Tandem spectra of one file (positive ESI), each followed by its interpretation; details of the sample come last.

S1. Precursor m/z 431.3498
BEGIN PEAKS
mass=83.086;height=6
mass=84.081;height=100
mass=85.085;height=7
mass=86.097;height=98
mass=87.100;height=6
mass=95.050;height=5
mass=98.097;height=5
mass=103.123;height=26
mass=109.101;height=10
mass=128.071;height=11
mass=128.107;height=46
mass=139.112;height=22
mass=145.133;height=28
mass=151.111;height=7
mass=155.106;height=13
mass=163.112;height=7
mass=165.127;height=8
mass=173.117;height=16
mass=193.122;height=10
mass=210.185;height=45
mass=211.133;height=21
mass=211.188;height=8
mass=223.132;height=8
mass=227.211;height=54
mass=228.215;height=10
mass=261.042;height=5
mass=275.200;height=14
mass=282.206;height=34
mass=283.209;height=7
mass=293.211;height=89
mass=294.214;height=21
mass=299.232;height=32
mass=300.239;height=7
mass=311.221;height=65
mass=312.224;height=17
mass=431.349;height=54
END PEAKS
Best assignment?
Low-mass fragments fit 128.107 C7H14NO+, 128.071 C6H10NO2+, 109.101 C8H13+, 103.123 C5H15N2+, 98.097 C6H12N+, 95.050 C6H7O+, 86.097 C5H12N+, 84.081 C5H10N+, 83.086 C6H11+. Possible markers: 86.097 (leucine or isoleucine immonium), 84.081 (lysine or pipecolate immonium). Eluted at 168 s.

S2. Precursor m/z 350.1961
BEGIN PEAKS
mass=81.070;height=4 (C6H9+)
mass=105.070;height=10 (C8H9+)
mass=114.066;height=7
mass=120.081;height=10 (C8H10N+)
mass=121.065;height=5 (C8H9O+)
mass=136.076;height=9 (C8H10NO+)
mass=137.046;height=6
mass=140.082;height=5
mass=265.104;height=9
mass=268.169;height=6 (C18H22NO+ loss of CH6O4)
mass=286.180;height=49 (C18H24NO2+ loss of CH2O2 + H2O)
mass=287.183;height=11
mass=304.190;height=100 (C18H26NO3+ loss of CH2O2)
mass=305.194;height=26
mass=350.196;height=38 (C19H28NO5+ (precursor))
END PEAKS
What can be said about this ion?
Likely formula C19H27NO5 ([M+H]+, ion C19H28NO5+). Eluted at 169 s.

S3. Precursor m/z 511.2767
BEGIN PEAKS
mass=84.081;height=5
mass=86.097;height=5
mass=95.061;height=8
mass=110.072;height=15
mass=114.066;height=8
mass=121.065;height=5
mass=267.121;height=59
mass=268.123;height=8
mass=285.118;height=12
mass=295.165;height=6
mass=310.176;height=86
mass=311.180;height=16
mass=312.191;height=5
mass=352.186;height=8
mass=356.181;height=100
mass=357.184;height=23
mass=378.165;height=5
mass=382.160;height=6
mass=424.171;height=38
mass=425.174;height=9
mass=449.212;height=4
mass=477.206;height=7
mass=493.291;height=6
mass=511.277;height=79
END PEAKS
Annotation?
Low-mass fragments fit 114.066 C4H8N3O+, 110.072 C5H8N3+, 95.061 C5H7N2+. Eluted at 169 s.

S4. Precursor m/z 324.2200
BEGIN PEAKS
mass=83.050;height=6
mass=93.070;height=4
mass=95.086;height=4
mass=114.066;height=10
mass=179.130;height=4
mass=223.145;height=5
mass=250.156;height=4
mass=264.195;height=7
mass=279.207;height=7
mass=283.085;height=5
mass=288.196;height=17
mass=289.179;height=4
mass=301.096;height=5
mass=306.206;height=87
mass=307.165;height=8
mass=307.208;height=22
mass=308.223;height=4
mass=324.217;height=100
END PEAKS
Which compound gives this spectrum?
Low-mass fragments fit 114.066 C4H8N3O+, 83.050 C5H7O+. Eluted at 170 s.

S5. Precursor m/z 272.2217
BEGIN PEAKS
mass=79.055;height=4 (C6H7+)
mass=81.070;height=5 (C6H9+)
mass=83.086;height=3 (C6H11+)
mass=84.081;height=4 (C5H10N+)
mass=85.065;height=3 (C5H9O+)
mass=86.061;height=5 (C4H8NO+)
mass=86.097;height=19 (C5H12N+)
mass=88.113;height=7 (C5H14N+)
mass=93.070;height=5 (C7H9+)
mass=95.086;height=5 (C7H11+)
mass=97.102;height=4 (C7H13+)
mass=100.076;height=3 (C5H10NO+)
mass=105.070;height=3 (C8H9+)
mass=107.086;height=5 (C8H11+)
mass=109.101;height=4 (C8H13+)
mass=121.101;height=6
mass=125.096;height=5
mass=131.085;height=4 (C10H11+)
mass=132.102;height=5 (C6H14NO2+)
mass=135.117;height=3 (C10H15+)
mass=145.101;height=5 (C11H13+)
mass=156.177;height=4
mass=163.112;height=5
mass=166.123;height=5
mass=174.124;height=4
mass=184.133;height=8 (C10H18NO2+ loss of C5H12O)
mass=191.106;height=3
mass=198.149;height=6 (C11H20NO2+ loss of C4H10O)
mass=200.165;height=4 (C11H22NO2+ loss of C4H8O)
mass=236.168;height=4
mass=254.150;height=4
mass=254.179;height=13
mass=254.215;height=31
mass=255.181;height=3
mass=255.218;height=7
mass=272.222;height=100 (C15H30NO3+ (precursor))
END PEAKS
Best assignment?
The ion is C15H30NO3+. Eluted at 170 s.

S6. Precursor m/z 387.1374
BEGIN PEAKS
mass=150.037;height=8 (C8H8NS+)
mass=178.032;height=100 (C9H8NOS+)
mass=179.035;height=12
mass=207.058;height=5 (C10H11N2OS+)
mass=296.074;height=12 (C17H14NO2S+ loss of C3H9NO2)
mass=356.095;height=8 (C19H18NO4S+ loss of CH5N)
mass=387.137;height=12 (C20H23N2O4S+ (precursor))
END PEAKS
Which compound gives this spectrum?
Likely CNCCN1C(=O)C(OC(C)=O)C(c2ccc(O)cc2)Sc2ccccc21 (C20H22N2O4S, [M+H]+). Class: Benzothiazepines. Eluted at 170 s.
Ranked candidates for C20H22N2O4S [M+H]+: 74% CNCCN1C(=O)C(OC(C)=O)C(c2ccc(O)cc2)Sc2ccccc21; 26% something else

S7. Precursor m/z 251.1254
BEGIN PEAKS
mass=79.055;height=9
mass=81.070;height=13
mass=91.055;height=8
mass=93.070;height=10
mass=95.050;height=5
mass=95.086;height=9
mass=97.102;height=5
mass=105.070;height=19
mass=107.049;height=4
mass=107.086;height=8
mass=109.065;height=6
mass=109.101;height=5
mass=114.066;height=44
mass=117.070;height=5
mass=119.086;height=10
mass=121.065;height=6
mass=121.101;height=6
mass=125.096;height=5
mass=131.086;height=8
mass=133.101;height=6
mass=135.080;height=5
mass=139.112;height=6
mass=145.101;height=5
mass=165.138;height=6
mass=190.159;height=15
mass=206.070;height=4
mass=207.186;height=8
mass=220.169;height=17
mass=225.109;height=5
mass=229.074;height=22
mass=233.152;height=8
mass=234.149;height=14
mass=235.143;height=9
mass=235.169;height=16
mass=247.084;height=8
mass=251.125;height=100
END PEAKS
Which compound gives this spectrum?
Best ion formula, uncertain: C12H20NaO4+. This scan alone may not settle the call. Eluted at 171 s.

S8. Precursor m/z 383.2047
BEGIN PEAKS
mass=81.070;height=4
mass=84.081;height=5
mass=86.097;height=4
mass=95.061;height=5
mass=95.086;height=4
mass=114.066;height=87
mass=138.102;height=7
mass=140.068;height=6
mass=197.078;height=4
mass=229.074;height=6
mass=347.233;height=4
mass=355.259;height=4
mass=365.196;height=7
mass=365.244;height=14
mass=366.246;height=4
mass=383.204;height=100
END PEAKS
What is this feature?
Best ion formula, uncertain: C18H32NaO7+. This spectrum alone may not be enough to confirm it. Eluted at 171 s.

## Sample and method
Species named by the depositors: Homo sapiens
MS platform: Q Exactive
Preparation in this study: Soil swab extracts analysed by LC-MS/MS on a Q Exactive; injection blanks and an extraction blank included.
Material: soil beneath corpse left hip
Setting: pine forest
Health: post rupture
Time: 14 days since placement
Treatment: corpse decomposition
Project: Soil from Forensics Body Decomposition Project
